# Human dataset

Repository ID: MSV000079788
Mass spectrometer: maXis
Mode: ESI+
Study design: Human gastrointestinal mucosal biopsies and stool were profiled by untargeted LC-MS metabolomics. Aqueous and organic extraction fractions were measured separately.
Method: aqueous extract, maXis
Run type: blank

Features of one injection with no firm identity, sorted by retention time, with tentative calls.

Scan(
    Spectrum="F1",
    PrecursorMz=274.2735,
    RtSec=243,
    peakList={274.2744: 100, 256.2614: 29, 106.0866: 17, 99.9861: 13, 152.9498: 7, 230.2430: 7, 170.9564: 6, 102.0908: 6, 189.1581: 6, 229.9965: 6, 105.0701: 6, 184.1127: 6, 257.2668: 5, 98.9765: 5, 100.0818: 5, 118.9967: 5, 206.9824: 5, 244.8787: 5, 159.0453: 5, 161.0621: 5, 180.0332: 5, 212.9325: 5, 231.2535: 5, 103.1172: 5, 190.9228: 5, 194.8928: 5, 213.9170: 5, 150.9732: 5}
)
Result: Composition C16H36NO2+; not identified further.

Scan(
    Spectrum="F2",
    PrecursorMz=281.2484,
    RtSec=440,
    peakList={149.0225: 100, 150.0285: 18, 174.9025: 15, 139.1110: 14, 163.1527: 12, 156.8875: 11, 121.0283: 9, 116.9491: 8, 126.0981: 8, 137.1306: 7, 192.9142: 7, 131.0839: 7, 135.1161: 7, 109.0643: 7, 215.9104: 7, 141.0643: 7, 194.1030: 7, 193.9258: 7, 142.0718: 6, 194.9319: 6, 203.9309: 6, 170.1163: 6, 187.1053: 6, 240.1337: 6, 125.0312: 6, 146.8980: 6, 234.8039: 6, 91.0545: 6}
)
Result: Ion formula probably C18H33O2+. A better scan would help confirm this. Some main peaks are unassigned, so the spectrum may be mixed.

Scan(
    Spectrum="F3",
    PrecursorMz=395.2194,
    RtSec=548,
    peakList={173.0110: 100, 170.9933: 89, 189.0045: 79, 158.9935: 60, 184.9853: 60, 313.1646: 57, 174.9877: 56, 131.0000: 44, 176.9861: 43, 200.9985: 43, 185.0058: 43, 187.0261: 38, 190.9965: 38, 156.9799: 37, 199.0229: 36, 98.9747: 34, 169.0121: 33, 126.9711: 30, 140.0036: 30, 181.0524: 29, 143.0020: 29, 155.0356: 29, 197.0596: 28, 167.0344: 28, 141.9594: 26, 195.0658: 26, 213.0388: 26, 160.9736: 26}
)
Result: Reads as metal adduct ion. A better scan would help confirm this.

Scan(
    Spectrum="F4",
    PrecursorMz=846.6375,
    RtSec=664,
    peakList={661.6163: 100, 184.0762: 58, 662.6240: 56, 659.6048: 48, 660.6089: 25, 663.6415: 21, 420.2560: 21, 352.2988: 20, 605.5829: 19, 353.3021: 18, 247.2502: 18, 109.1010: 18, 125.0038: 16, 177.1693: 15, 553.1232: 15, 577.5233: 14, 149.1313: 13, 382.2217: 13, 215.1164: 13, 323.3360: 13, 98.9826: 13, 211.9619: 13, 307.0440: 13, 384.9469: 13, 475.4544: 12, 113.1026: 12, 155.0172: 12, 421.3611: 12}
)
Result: Fragments with one fitting formula: 109.1010 C8H13+. No formula scored well. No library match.

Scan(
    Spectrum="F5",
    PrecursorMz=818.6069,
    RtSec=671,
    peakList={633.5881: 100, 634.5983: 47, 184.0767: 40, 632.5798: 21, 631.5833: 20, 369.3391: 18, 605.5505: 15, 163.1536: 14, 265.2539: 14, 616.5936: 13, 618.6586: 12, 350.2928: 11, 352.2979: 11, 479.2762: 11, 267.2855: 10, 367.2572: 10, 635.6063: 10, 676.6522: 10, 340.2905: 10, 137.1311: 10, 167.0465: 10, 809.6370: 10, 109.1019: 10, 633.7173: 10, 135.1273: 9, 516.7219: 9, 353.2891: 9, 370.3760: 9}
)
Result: Composition C48H85NO7P+; not identified further. Class: Glycerophospholipids. A better scan would help confirm this.
Fragment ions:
109.1019 C8H13+
137.1311 C10H17+
167.0465 C5H12O4P+
184.0767 C12H10NO+
265.2539 C18H33O+
367.2572 C18H40O5P+
605.5505 C39H73O4+
635.6063 C45H79O+ (C3H6NO6P lost)

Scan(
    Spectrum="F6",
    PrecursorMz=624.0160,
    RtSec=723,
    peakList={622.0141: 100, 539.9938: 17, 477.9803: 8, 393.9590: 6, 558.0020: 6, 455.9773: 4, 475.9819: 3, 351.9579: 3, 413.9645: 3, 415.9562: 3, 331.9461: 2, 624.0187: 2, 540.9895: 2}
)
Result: Reads as inorganic or metal-containing ion.

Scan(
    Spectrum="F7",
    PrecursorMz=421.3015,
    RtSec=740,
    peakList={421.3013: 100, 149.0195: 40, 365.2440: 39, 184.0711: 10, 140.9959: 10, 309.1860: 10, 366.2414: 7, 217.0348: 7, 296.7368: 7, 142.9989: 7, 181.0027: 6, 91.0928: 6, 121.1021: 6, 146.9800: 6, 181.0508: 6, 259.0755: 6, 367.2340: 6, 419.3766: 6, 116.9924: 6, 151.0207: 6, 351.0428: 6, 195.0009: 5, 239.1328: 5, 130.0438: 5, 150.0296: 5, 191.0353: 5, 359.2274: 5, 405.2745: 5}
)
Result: Fragments with one fitting formula: 121.1021 C9H13+. No formula scored well. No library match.

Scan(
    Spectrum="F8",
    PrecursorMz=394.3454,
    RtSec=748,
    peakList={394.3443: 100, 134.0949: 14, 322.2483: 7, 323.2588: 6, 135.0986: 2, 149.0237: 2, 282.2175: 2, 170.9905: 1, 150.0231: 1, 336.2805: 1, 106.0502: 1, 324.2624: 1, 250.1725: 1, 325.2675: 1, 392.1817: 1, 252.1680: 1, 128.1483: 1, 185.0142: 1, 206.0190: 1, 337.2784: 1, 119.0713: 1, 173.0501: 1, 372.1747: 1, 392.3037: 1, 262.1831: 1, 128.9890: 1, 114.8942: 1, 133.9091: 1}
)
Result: Tentatively DODPA, CC(C)(C)CC(C)(C)c1ccc(Nc2ccc(C(C)(C)CC(C)(C)C)cc2)cc1 (C28H43N, [M+H]+).
Fragment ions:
134.0949 C9H12N+
394.3443 C28H44N+ precursor
Possible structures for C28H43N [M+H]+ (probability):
DODPA, CC(C)(C)CC(C)(C)c1ccc(Nc2ccc(C(C)(C)CC(C)(C)C)cc2)cc1: 0.52
CCC(C)CC(C)(C)c1ccc(Nc2ccc(C(C)(C)CC(C)(C)C)cc2)cc1: 0.06
other: 0.42

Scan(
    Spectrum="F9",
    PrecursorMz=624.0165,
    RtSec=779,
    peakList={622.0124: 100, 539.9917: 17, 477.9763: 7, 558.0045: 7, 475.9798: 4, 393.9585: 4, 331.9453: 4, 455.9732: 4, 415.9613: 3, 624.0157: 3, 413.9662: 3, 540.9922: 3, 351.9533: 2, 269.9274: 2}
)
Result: Reads as inorganic or metal-containing ion.

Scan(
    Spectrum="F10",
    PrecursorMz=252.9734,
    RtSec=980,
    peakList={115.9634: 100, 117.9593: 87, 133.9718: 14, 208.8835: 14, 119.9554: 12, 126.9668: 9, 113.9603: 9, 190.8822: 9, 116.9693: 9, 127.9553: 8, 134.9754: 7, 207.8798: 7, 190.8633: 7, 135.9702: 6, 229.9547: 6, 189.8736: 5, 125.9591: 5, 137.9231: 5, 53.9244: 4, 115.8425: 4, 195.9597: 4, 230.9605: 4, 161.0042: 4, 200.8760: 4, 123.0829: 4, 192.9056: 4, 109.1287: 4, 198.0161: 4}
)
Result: Reads as inorganic or metal-containing ion.

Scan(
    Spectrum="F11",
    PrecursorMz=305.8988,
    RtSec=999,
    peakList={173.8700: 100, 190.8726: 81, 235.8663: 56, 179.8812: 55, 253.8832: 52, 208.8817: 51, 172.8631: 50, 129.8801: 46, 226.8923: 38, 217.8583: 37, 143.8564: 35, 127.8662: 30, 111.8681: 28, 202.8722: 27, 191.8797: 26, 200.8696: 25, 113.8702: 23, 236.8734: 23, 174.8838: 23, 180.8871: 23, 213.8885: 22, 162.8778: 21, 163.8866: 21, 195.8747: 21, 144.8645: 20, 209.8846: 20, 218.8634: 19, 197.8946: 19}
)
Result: Reads as inorganic or metal-containing ion.

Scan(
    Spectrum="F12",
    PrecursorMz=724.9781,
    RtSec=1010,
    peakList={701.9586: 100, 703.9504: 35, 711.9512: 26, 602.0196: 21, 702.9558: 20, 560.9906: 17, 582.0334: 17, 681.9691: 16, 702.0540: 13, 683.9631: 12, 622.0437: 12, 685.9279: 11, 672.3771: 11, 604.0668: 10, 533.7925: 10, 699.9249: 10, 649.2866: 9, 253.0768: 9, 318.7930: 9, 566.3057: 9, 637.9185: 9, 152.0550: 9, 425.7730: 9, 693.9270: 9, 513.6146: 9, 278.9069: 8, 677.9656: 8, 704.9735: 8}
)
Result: Losses from the precursor: HNCO to 681.9691. No formula scored well. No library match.
